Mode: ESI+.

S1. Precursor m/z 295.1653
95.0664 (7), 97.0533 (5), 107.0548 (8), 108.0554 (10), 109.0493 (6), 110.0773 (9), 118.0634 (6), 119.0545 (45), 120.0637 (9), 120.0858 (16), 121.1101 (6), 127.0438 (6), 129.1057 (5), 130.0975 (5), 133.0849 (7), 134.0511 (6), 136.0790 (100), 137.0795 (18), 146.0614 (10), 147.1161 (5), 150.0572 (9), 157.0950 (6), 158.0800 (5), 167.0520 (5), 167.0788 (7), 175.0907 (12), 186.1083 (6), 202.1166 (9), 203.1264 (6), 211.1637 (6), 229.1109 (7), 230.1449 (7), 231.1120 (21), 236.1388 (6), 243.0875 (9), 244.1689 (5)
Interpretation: Ion formula C15H23N2O4+; adduct and structure open. Much of the strong signal is not assigned to this ion. Retention 2.1 min.

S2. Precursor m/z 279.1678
95.0776 (6), 100.1135 (29, C6H14N+), 101.1173 (9), 103.0547 (6, C8H7+), 114.0953 (7), 120.0208 (6), 120.0454 (72, C7H6NO+), 120.0820 (26, C8H10N+), 121.0309 (10), 121.0827 (11), 132.0824 (10, C9H10N+), 136.0697 (18), 140.0835 (9), 149.0259 (11), 156.0739 (6), 159.0968 (23), 160.0995 (6), 162.0563 (59, C9H8NO2+), 163.0598 (16), 164.0442 (8), 164.0738 (18), 165.0629 (18), 170.0601 (6), 175.0915 (6), 175.1216 (22, C11H15N2+), 180.0716 (10), 182.1301 (20), 186.0936 (6, C12H12NO+ (C3H11NO2 lost)), 206.0274 (6), 206.0811 (100, C11H12NO3+ (C4H11N lost)), 207.0922 (10), 213.1452 (6), 220.1133 (8), 221.0961 (7), 256.1502 (6), 272.1665 (14)
Interpretation: Best ion formula, uncertain: C15H23N2O3+. (p = 0.55). Retention 2.4 min.
Candidates for C15H22N2O3 [M+H]+, with the chance of each: CC(=O)Nc1ccc(C(=O)OCCNCC(C)C)cc1 (in silico): 0.10; 2-(diethylamino)ethyl 4-acetamidobenzoate, CCN(CC)CCOC(=O)c1ccc(NC(C)=O)cc1: 0.07; something else: 0.83

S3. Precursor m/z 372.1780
114.0708 (13), 120.0862 (9), 127.0868 (10, C6H11N2O+), 129.1037 (13, C6H13N2O+), 130.0521 (35), 132.1069 (9), 136.0745 (11, C8H10NO+), 148.0317 (10), 148.0628 (63), 155.0846 (18, C12H11+), 156.0870 (11), 157.0862 (10, C8H13O3+), 159.1096 (11), 166.0648 (9, C12H8N+), 181.0600 (10, C8H9N2O3+), 183.1141 (9, C9H15N2O2+), 197.1304 (100, C10H17N2O2+), 198.1224 (14, C9H16N3O2+), 199.1836 (29), 213.0874 (10, C9H13N2O4+), 215.1196 (37, C13H15N2O+), 215.1344 (35), 216.1059 (13), 216.1384 (15), 217.0824 (21, C8H13N2O5+), 225.1239 (12, C11H17N2O3+), 227.0927 (14, C11H15O5+), 229.1595 (26), 244.1370 (18), 244.1683 (10, C11H22N3O3+), 245.0765 (49, C9H13N2O6+), 245.1138 (44, C10H17N2O5+), 246.0813 (10), 262.1442 (9, C15H20NO3+), 272.1238 (12, C11H18N3O5+), 302.1423 (11)
Interpretation: Best ion formula, uncertain: C16H26N3O7+. A better scan would help confirm this. (p = 0.67). Retention 2.3 min.

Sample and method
Source given for the study: animalia
Acquired on: maXis
Preparation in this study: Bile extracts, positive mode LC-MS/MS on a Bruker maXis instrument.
Material: bile
Method: positive mode LC-MS/MS, maXis
Dataset: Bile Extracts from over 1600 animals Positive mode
Keywords: Bile Acids, Animals, Bile Salts
